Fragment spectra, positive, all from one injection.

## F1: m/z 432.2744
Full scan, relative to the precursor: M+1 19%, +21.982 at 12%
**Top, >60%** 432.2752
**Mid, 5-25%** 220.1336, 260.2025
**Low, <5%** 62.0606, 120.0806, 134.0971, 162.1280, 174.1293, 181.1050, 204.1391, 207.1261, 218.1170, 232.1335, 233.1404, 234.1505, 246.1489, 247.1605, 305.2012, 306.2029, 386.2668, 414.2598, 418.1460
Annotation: Tentative composition C25H38NO5+. Retention time: 591 s. Energy setting: 32.

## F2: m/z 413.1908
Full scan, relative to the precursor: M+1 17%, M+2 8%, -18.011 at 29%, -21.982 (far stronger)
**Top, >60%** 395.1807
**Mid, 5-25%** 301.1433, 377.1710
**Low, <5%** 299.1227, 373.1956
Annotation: Losses from the precursor: H2O to 395.1807, 2 H2O to 377.1710. No formula scored well. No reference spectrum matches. Retention time: 594 s. Energy setting: 32.

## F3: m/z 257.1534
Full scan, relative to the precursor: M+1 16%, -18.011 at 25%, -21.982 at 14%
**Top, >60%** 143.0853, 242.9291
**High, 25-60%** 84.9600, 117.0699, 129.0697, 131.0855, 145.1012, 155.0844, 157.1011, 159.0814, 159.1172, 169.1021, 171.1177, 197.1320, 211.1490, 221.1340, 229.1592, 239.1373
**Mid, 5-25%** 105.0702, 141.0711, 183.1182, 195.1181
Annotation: Losses from the precursor: CO to 229.1592, CH2O2 to 211.1490, C2H4O2 to 197.1320. Low-mass fragments fit 159.1172 C12H15+, 157.1011 C12H13+, 145.1012 C11H13+, 143.0853 C11H11+, 131.0855 C10H11+, 129.0697 C10H9+, 117.0699 C9H9+, 105.0702 C8H9+. No formula scored well. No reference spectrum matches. Retention time: 591 s. Energy setting: 32.

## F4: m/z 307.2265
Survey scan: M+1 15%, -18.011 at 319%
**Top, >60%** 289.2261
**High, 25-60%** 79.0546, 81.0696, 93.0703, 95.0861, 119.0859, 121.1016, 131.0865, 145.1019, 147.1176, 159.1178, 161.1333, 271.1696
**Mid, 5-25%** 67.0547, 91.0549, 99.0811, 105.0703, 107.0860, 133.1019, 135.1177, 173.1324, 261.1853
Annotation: Losses from the precursor: C2H6O to 261.1853. Low-mass fragments fit 173.1324 C13H17+, 121.1016 C9H13+, 119.0859 C9H11+, 107.0860 C8H11+, 105.0703 C8H9+, 99.0811 C6H11O+, 95.0861 C7H11+, 93.0703 C7H9+, 91.0549 C7H7+, 81.0696 C6H9+, 79.0546 C6H7+, 67.0547 C5H7+. Possible markers: 91.0549 (benzyl or tropylium). No formula scored well. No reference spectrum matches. Retention time: 592 s. Energy setting: 32.

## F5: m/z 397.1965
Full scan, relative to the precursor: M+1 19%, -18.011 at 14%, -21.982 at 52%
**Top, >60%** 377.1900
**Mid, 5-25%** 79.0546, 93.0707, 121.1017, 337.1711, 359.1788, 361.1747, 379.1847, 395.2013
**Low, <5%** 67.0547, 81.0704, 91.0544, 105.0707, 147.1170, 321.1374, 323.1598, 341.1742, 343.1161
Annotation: Losses from the precursor: HF to 377.1900, 2 H2O to 361.1747. Low-mass fragments fit 121.1017 C9H13+, 79.0546 C6H7+. No formula scored well. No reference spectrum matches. Retention time: 592 s. Energy setting: 32.

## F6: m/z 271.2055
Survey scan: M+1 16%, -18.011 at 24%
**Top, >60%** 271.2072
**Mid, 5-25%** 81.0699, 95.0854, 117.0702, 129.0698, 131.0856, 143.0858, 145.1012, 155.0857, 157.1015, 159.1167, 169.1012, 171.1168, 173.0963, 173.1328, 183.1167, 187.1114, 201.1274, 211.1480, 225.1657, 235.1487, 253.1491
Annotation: Composition C19H27O+; not identified further. (p = 0.96). Retention time: 592 s. Energy setting: 32.
Peak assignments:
81.0699: C6H9+
95.0854: C7H11+
117.0702: C9H9+
129.0698: C10H9+
131.0856: C10H11+
143.0858: C11H11+
145.1012: C11H13+
155.0857: C12H11+
157.1015: C12H13+
159.1167: C12H15+
169.1012: C13H13+
171.1168: C13H15+
173.0963: C12H13O+
173.1328: C13H17+
183.1167: C14H15+
187.1114: C13H15O+
201.1274: C14H17O+
211.1480: C16H19+
271.2072: C19H27O+ (precursor)

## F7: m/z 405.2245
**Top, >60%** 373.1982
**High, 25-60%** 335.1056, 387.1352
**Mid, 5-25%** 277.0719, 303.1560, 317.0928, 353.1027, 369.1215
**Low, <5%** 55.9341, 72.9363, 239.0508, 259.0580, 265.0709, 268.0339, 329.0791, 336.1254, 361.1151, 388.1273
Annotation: Tentative composition C21H34NaO6+. (p = 0.64) The spectrum may be mixed. Retention time: 592 s. Energy setting: 32.
Peak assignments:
303.1560: C16H24NaO4+
373.1982: C20H30NaO5+

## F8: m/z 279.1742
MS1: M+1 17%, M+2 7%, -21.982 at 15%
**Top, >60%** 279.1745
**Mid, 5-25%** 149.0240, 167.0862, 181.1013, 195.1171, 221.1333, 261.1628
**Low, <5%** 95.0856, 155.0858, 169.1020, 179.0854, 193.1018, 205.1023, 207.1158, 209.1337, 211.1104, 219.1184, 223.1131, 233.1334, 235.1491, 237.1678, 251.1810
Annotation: Composition C20H23O+; not identified further. (p = 0.97). Retention time: 594 s. Energy setting: 32.
Peak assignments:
95.0856: C7H11+
155.0858: C12H11+
167.0862: C13H11+
169.1020: C13H13+
179.0854: C14H11+
181.1013: C14H13+
193.1018: C15H13+
195.1171: C15H15+
205.1023: C16H13+
221.1333: C17H17+
233.1334: C18H17+
235.1491: C18H19+
279.1745: C20H23O+ (precursor)

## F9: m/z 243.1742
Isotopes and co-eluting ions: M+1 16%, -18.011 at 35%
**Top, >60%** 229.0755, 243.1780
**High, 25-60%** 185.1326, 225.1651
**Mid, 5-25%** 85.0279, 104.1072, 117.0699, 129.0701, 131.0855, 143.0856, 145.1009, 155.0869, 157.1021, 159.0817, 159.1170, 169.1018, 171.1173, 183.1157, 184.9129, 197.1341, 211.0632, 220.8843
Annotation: Low-mass fragments fit 171.1173 C13H15+, 169.1018 C13H13+, 159.1170 C12H15+, 145.1009 C11H13+, 143.0856 C11H11+, 131.0855 C10H11+, 129.0701 C10H9+, 117.0699 C9H9+. No formula scored well. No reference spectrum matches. Retention time: 594 s. Energy setting: 32.

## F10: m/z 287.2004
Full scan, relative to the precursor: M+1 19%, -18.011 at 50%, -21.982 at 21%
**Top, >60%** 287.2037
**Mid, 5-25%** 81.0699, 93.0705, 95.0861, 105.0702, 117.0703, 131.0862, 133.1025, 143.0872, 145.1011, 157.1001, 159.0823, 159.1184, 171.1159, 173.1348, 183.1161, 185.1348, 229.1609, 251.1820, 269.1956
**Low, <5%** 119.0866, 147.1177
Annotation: Low-mass fragments fit 145.1011 C11H13+, 131.0862 C10H11+, 117.0703 C9H9+, 105.0702 C8H9+, 95.0861 C7H11+, 93.0705 C7H9+, 81.0699 C6H9+. No formula scored well. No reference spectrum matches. Retention time: 594 s. Energy setting: 32.

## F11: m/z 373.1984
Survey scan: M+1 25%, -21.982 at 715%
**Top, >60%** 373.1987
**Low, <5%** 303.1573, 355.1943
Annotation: Likely formula C20H30O5 ([M+Na]+, ion C20H30NaO5+). Likely class: Prenol lipids. (p = 0.75). Retention time: 593 s. Energy setting: 32.
Peak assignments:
303.1573: C16H24NaO4+
373.1987: C20H30NaO5+ (precursor)
Ranked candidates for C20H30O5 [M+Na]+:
C=CC1(C)CC(=O)C2(O)C(C)(O1)C(O)C=C1C(C)(C)CCC(O)C12C: 18%
CC(C)=CCC(O)C1(O)C(O)=C(C(=O)C(C)C)C(=O)C1CC=C(C)C: 11%
C=CC1(C)CC(=O)C2(O)C(C)(CC(=O)C3C(C)(C)CCC(O)C32C)O1 (in silico): 3%
none of these: 68%

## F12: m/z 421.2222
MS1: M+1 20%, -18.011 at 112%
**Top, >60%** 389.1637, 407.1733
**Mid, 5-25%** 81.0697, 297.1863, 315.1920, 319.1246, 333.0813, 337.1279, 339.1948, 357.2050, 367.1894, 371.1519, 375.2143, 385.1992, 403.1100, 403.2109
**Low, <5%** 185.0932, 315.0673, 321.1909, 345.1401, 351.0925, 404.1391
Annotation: Tentative composition C23H33O7+. This scan alone may not settle the call. Some main peaks are unassigned, so the spectrum may be mixed. Retention time: 594 s. Energy setting: 32.

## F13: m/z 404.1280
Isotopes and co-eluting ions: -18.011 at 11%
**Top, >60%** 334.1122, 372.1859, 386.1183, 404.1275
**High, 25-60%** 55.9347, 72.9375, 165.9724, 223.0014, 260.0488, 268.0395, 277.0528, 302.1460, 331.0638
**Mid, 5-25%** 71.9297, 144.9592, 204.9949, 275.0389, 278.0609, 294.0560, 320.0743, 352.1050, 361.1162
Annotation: Likely iron adduct ion: FeC17H31NO4Cl+. (p = 0.81). Retention time: 592 s. Energy setting: 32.

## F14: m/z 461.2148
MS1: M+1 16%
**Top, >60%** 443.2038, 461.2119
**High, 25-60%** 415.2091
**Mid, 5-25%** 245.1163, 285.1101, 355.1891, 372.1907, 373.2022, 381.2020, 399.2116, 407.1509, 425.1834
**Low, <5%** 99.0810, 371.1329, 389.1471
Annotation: Losses from the precursor: H2O to 443.2038, CH2O2 to 415.2091. Low-mass fragments fit 99.0810 C6H11O+. No formula scored well. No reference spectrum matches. Retention time: 594 s. Energy setting: 32.

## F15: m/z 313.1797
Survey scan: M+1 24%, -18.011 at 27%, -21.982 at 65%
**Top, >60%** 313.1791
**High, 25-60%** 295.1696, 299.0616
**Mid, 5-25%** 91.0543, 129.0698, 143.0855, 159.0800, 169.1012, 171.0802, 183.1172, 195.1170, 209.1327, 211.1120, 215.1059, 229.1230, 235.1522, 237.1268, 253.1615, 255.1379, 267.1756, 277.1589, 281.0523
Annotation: Losses from the precursor: H2O to 295.1696, 2 H2O to 277.1589, CH2O2 to 267.1756. Low-mass fragments fit 169.1012 C13H13+, 143.0855 C11H11+, 129.0698 C10H9+, 91.0543 C7H7+. Possible markers: 91.0543 (benzyl or tropylium). No formula scored well. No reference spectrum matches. Retention time: 595 s. Energy setting: 32.

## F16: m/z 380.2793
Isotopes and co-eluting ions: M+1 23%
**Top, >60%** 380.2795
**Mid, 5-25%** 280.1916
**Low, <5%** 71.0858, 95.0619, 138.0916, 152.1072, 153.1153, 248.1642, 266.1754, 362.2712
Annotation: Tentative composition C22H38NO4+. (p = 0.74). Retention time: 592 s. Energy setting: 32.
Peak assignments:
71.0858: C5H11+
138.0916: C8H12NO+
152.1072: C9H14NO+
248.1642: C15H22NO2+
266.1754: C15H24NO3+
280.1916: C16H26NO3+
380.2795: C22H38NO4+ (precursor)
Ranked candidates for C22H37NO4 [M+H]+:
CN=C(CC(C)C)C1=C(O)C(O)(C(=O)CCC(C)C)C(CCC(C)C)C1=O: 19%
none of these: 81%

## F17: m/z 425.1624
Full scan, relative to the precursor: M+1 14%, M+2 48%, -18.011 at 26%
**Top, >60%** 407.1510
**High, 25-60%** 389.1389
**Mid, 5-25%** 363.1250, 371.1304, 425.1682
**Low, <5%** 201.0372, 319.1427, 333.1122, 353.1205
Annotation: Losses from the precursor: H2O to 407.1510, 3 H2O to 371.1304. No formula scored well. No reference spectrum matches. Retention time: 591 s. Energy setting: 32.

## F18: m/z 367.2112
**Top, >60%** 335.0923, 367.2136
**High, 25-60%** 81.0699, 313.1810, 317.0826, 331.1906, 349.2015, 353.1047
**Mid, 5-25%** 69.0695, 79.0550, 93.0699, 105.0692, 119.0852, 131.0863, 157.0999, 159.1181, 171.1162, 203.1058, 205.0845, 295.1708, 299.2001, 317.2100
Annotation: Tentative composition C20H31O6+. (p = 0.83) The spectrum may be mixed. Retention time: 593 s. Energy setting: 32.
Peak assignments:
69.0695: C5H9+
79.0550: C6H7+
81.0699: C6H9+
93.0699: C7H9+
105.0692: C8H9+
119.0852: C9H11+
131.0863: C10H11+
171.1162: C13H15+
203.1058: C13H15O2+
313.1810: C20H25O3+
331.1906: C20H27O4+
349.2015: C20H29O5+
367.2136: C20H31O6+ (precursor)

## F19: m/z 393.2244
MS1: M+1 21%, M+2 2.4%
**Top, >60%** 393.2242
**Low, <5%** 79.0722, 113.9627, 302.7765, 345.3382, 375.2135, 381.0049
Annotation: Tentative composition C20H34NaO6+. (p = 0.74). Retention time: 593 s. Energy setting: 32.
Peak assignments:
375.2135: C20H32NaO5+
393.2242: C20H34NaO6+ (precursor)
Ranked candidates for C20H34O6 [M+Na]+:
Kalmanol, CC1(O)CC2(O)CC(O)C3(O)C(CC(O)C3(C)C)C(C)(O)C3CCC1C32: 12%
grayanotoxin III, CC1(O)CC23CC(O)C4(O)C(CC(O)C4(C)C)C(C)(O)C2CCC1C3O: 4%
6-keto-PGF1a, CCCCCC(O)C=CC1C(O)CC(O)C1CC(=O)CCCCC(=O)O: 4%
none of these: 80%

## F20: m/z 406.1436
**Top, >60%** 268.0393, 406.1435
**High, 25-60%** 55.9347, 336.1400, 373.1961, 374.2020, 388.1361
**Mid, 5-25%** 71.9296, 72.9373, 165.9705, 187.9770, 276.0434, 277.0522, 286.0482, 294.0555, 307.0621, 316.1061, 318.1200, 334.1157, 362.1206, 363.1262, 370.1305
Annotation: Likely iron adduct ion: FeC17H33NO4Cl+. (p = 0.77). Retention time: 592 s. Energy setting: 32.

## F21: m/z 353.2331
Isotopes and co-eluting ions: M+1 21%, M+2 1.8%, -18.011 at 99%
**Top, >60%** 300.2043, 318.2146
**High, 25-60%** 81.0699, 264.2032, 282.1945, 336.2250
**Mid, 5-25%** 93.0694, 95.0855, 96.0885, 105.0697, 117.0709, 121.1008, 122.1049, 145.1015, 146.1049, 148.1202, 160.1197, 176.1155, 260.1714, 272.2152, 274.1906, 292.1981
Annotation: Low-mass fragments fit 145.1015 C11H13+, 121.1008 C9H13+, 105.0697 C8H9+, 95.0855 C7H11+, 93.0694 C7H9+, 81.0699 C6H9+. No formula scored well. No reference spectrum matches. Retention time: 593 s. Energy setting: 32.

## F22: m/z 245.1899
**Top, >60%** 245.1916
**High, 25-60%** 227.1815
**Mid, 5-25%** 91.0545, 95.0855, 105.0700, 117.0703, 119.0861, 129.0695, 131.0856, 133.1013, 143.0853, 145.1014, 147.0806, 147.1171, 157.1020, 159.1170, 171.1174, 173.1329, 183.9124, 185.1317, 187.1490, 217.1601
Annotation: Low-mass fragments fit 173.1329 C13H17+, 171.1174 C13H15+, 159.1170 C12H15+, 147.1171 C11H15+, 145.1014 C11H13+, 143.0853 C11H11+, 133.1013 C10H13+, 131.0856 C10H11+, 129.0695 C10H9+, 119.0861 C9H11+, 117.0703 C9H9+, 105.0700 C8H9+, 95.0855 C7H11+, 91.0545 C7H7+. Possible markers: 91.0545 (benzyl or tropylium). No formula scored well. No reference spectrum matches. The spectrum may be mixed. Retention time: 591 s. Energy setting: 32.

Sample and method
Source: Homo sapiens
MS platform: Thermo Q Exactive HF-X Orbitrap
Material: seminal plasma
Clinical group: normal semen quality
Birth outcome: Not-live birth
Run details: chromatography: Reversed phase; Acquity UPLC HSS T3 C18 (100 x 2.1mm, 1.8um); seminal quality: NSQ
Dataset: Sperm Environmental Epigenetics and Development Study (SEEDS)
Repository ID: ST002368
